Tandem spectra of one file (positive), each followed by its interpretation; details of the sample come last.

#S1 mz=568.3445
124.995 [16],
126.060 [9],
146.983 [9] = C4H4O4P+,
184.073 [100] = C5H15NO4P+,
233.063 [9],
246.092 [10] = C17H12NO+,
306.773 [9],
348.078 [10],
432.000 [14],
445.284 [9] = C27H42O3P+,
470.038 [9],
504.138 [10],
566.340 [11],
568.346 [27]
-> Ion formula probably C30H51NO7P+. A better scan would help confirm this. It comes off at 5.7 min.

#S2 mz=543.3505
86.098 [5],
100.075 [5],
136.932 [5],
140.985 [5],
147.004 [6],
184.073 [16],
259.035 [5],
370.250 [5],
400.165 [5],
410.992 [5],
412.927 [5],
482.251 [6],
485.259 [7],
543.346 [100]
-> By mass alone: 86.098 C5H12N+. It comes off at 6.6 min.

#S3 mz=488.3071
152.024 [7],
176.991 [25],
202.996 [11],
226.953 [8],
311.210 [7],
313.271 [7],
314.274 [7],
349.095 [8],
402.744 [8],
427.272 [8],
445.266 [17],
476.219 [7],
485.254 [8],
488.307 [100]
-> The ion is C23H48NNaO6P+. A better scan would help confirm this. It comes off at 6.9 min.

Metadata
Organism or sample type: Homo sapiens
Instrument: impact
Time: day 6
Method: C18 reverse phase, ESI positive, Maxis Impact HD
Clinical group: healthy
Extract: ethanol-water (9:1)
Material: feces
Title: Malawi Legume Study
